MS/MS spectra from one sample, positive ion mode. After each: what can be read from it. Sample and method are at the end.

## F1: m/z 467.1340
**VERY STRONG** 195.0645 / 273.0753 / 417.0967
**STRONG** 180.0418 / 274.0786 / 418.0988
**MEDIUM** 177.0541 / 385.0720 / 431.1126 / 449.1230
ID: Likely formula C25H22O9 ([M+H]+, ion C25H23O9+). (p = 0.86). Elutes at 4.7 min.
Fragment ions: 177.0541 C10H9O3+; 180.0418 C9H8O4+•; 195.0645 C10H11O4+; 273.0753 C15H13O5+; 417.0967 C24H17O7+ loss of CH6O2; 431.1126 C25H19O7+ loss of 2 H2O; 449.1230 C25H21O8+ loss of H2O

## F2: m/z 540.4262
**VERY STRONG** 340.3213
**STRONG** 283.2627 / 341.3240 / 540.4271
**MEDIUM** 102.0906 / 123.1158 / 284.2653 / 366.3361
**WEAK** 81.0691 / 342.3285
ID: Likely formula C31H57NO6 ([M+H]+, ion C31H58NO6+). Elutes at 5.3 min.

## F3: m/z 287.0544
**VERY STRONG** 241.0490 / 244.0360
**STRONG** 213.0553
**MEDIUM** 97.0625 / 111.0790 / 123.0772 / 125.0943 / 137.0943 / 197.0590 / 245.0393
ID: Losses from the precursor: CH2O2 to 241.0490. Elutes at 4.6 min.

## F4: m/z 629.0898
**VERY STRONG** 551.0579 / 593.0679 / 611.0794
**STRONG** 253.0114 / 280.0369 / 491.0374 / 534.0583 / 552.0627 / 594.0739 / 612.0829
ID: Tentatively Xanthoepocin 130120, COC12OC1(C13OC1(OC)C(=O)c1cc4cc(C)oc(=O)c4c(O)c1C3O)C(O)c1c(cc3cc(C)oc(=O)c3c1O)C2=O or a related isomer (C30H22O14, [M+Na]+). Another ion of the same compound would help confirm this. (p = 0.67). Elutes at 4.6 min.
Fragment ions: 611.0794 C30H20NaO13+ loss of H2O

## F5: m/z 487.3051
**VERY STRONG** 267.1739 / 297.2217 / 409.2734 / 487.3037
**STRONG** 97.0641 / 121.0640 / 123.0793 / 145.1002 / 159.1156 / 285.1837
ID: Likely formula C29H42O6 ([M+H]+, ion C29H43O6+). Class: Steroids and steroid derivatives. (p = 0.73). Elutes at 4.6 min.
Fragment ions: 97.0641 C6H9O+; 121.0640 C8H9O+; 123.0793 C8H11O+; 145.1002 C11H13+; 159.1156 C12H15+; 267.1739 C19H23O+; 285.1837 C19H25O2+; 409.2734 C27H37O3+ loss of C2H6O3; 487.3037 C29H43O6+ precursor

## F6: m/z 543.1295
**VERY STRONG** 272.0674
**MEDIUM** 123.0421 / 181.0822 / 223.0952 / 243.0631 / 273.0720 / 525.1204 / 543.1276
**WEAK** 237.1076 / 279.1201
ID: Possibly a dimer of the ion at 272.0674. Elutes at 5.5 min.

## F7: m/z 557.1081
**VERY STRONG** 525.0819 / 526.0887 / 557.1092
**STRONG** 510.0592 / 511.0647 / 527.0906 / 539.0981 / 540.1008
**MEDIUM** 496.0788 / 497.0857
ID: Losses from the precursor: CH4O to 525.0819, C2H6O to 511.0647, C2H4O2 to 497.0857. Elutes at 5.1 min.

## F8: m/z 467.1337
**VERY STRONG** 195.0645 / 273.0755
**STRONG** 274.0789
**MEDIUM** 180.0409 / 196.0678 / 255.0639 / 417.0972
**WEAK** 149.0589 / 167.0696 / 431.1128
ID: Likely formula C25H22O9 ([M+H]+, ion C25H23O9+). (p = 0.88). Elutes at 4.7 min.
Fragment ions: 180.0409 C9H8O4+•; 195.0645 C10H11O4+; 255.0639 C15H11O4+; 273.0755 C15H13O5+; 417.0972 C24H17O7+ loss of CH6O2

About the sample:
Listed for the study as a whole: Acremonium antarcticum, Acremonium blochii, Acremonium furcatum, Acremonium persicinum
Instrument: impact HD
Preparation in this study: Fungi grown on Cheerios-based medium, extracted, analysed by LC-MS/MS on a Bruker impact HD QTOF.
Run details: medium: Cheerios-based medium; method: LC-MS/MS, Bruker impact HD
Project: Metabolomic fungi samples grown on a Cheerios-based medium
